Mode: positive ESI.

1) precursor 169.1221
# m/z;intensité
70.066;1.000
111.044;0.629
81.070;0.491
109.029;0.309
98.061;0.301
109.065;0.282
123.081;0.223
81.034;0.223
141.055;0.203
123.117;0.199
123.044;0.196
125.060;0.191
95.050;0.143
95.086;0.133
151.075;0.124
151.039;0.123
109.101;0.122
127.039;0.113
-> Neutral losses: CH2O2 to 123.117, C2H6O to 123.081, C2H4O2 to 109.101. Small ions: 125.060 C7H9O2+, 123.117 C9H15+, 123.081 C8H11O+, 111.044 C6H7O2+, 109.101 C8H13+, 109.065 C7H9O+, 98.061 C5H8NO+, 95.086 C7H11+, 95.050 C6H7O+, 81.070 C6H9+, 81.034 C5H5O+. Eluted at 0.7 min.

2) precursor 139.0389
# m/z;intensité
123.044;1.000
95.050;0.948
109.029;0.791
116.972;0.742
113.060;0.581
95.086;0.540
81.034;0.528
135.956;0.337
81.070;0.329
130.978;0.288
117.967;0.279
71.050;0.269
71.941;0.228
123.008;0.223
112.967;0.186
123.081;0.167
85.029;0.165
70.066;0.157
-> Neutral losses: CH2O to 109.029, CO2 to 95.050. Small ions: 123.044 C7H7O2+, 109.029 C6H5O2+, 95.050 C6H7O+, 85.029 C4H5O2+, 81.034 C5H5O+, 71.050 C4H7O+. Eluted at 0.7 min.

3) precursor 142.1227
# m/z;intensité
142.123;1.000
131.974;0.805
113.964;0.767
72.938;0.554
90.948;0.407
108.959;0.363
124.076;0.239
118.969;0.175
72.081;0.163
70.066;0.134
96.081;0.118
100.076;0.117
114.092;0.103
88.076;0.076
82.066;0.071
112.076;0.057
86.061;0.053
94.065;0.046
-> Tentative composition C8H16NO+. Much of the strong signal is not assigned to this ion. Eluted at 0.8 min.

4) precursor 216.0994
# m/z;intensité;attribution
157.026;1.000;C8H6NaO2+ (loss of C3H9N)
216.101;0.235;C11H15NNaO2+ (precursor)
168.958;0.148;
186.970;0.112;
86.097;0.047;C5H12N+
198.112;0.040;
81.034;0.038;
84.045;0.033;
72.938;0.030;
170.097;0.027;
109.029;0.026;
90.948;0.025;
-> Tentative composition C11H15NNaO2+. Confidence 0.66. Eluted at 0.9 min.

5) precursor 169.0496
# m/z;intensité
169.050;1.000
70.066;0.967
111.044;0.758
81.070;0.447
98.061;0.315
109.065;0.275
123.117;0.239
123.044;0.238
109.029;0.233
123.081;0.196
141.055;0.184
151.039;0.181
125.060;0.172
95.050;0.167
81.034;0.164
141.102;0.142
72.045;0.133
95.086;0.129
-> Neutral losses: H2O to 151.039, CO to 141.055, CH2O2 to 123.044, C2H4O2 to 109.029. Small ions: 141.055 C7H9O3+, 125.060 C7H9O2+, 123.044 C7H7O2+, 111.044 C6H7O2+, 109.065 C7H9O+, 109.029 C6H5O2+, 95.050 C6H7O+, 81.070 C6H9+, 81.034 C5H5O+. Eluted at 1.0 min.

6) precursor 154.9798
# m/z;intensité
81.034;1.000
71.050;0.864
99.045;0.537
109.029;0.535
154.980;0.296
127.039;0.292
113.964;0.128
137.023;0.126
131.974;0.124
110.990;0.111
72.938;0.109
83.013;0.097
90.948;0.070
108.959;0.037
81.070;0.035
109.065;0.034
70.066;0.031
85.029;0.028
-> Neutral losses: CO2 to 110.990. Small ions: 83.013 C4H3O2+. Eluted at 1.3 min.

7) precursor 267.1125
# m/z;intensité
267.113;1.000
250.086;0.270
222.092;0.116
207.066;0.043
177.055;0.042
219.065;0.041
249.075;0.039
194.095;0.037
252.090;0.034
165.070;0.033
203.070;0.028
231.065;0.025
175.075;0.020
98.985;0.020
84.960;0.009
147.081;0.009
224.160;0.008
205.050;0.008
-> Ranked ion formulas (unconfirmed): C16H15N2O2+ (40% of fragment height). Top candidate: [M+H]+ of C16H14N2O2. Assuming C16H15N2O2+: assigned ions: 250.086 C16H12NO2+, 222.092 C15H12NO+, 175.075 C11H11O2+, 165.070 C13H9+. Neutral losses: NH3 to 250.086, CH3NO to 222.092. Eluted at 1.4 min.

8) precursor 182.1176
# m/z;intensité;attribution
111.044;1.000;C6H7O2+ (loss of C4H9N)
83.050;0.271;C5H7O+ (loss of C5H9NO)
159.013;0.174;
72.081;0.163;C4H10N+
182.117;0.128;C10H16NO2+ (precursor)
130.982;0.060;
116.966;0.054;
144.998;0.043;
154.086;0.042;C8H12NO2+ (loss of C2H4)
164.016;0.027;
109.029;0.025;
-> Likely formula C10H15NO2 ([M+H]+, ion C10H16NO2+). Confidence 0.84. Eluted at 1.5 min.
Possible structures for C10H15NO2 [M+H]+ (probability): 5-(1-Pyrrolidinylmethyl)-2-furanmethanol, OCc1ccc(CN2CCCC2)o1, p=0.09 | [5-[(but-3-enylamino)methyl]furan-2-yl]methanol, C=CCCNCc1ccc(CO)o1, p=0.09 | something else, p=0.82

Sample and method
Instrument: Q Exactive
Run type: blank
Title: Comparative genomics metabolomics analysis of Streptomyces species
